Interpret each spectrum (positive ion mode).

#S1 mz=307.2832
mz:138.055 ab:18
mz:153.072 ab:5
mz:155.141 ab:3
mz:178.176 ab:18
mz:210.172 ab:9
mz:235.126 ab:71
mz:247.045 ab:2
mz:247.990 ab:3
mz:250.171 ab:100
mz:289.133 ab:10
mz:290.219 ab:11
The ion is C18H35N4+. A better scan would help confirm this. Some main peaks are unassigned, so the spectrum may be mixed. RT 32.0 min.

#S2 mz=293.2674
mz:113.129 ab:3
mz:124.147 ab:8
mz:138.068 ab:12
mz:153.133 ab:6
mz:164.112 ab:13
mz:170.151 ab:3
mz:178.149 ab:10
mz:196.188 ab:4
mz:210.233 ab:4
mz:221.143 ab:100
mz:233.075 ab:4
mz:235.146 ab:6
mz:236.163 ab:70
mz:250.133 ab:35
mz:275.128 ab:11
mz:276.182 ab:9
The ion is C17H33N4+. A better scan would help confirm this. Some main peaks are unassigned, so the spectrum may be mixed. RT 32.3 min.

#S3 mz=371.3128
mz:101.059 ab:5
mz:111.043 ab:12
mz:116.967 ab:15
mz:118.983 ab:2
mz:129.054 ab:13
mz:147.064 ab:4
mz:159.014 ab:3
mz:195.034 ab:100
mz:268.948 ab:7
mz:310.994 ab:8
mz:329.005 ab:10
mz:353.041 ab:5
The ion is C22H43O4+. Some main peaks are unassigned, so the spectrum may be mixed. RT 32.4 min.

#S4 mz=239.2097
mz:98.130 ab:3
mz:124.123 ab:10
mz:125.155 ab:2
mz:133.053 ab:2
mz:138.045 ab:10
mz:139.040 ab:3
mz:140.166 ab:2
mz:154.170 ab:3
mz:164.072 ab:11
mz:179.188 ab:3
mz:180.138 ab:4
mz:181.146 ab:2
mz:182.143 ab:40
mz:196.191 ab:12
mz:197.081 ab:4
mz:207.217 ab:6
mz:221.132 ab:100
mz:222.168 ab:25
The ion is C14H27N2O+. A better scan would help confirm this. Some main peaks are unassigned, so the spectrum may be mixed. RT 32.6 min.

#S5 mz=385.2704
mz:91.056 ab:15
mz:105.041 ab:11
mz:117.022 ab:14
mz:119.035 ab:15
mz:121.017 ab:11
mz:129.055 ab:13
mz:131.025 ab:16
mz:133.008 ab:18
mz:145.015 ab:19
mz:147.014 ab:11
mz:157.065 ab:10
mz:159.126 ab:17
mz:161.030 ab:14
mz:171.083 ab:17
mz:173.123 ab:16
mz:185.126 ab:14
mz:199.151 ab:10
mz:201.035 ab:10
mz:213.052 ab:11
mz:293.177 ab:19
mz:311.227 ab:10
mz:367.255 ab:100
Tentative composition C25H37O3+. Some main peaks are unassigned, so the spectrum may be mixed. RT 33.0 min.

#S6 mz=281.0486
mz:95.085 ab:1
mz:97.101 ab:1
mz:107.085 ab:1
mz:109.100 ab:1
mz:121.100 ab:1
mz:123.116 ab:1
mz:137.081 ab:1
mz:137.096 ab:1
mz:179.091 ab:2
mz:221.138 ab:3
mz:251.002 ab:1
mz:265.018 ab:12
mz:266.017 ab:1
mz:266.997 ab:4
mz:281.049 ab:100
By mass alone: 95.085 C7H11+. RT 33.1 min.

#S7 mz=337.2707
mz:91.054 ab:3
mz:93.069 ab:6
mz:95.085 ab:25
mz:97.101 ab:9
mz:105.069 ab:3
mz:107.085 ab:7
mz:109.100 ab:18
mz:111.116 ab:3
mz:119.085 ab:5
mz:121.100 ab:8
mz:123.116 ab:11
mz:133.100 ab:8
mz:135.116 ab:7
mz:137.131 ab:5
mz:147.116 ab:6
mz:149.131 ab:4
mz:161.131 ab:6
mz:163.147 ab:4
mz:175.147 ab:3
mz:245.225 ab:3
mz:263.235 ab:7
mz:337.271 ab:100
Probably MG 18:2, C21H38O4, as [M+H-H2O]+. Confidence 0.72. RT 33.1 min.
Peak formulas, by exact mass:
  337.271 = precursor
  263.235 = C18H31O+
  245.225 = C18H29+
  175.147 = C13H19+
  163.147 = C12H19+
  161.131 = C12H17+
  149.131 = C11H17+
  147.116 = C11H15+
  137.131 = C10H17+
  135.116 = C10H15+
  133.100 = C10H13+
  123.116 = C9H15+
  121.100 = C9H13+
  119.085 = C9H11+
  111.116 = C8H15+
  109.100 = C8H13+
  107.085 = C8H11+
  105.069 = C8H9+
  97.101 = C7H13+
  95.085 = C7H11+
  93.069 = C7H9+
  91.054 = C7H7+

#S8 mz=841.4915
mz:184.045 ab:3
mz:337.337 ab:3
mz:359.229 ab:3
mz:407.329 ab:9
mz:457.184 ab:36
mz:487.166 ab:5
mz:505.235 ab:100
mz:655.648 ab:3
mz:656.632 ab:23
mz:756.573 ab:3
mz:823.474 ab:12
Tentative composition C46H75NaO10P+. This ion alone may not settle the call. RT 33.3 min.

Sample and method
Sample origin: Mus musculus
Method: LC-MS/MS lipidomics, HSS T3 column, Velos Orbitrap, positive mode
Strain: C57BL/6J
Material: lung
Data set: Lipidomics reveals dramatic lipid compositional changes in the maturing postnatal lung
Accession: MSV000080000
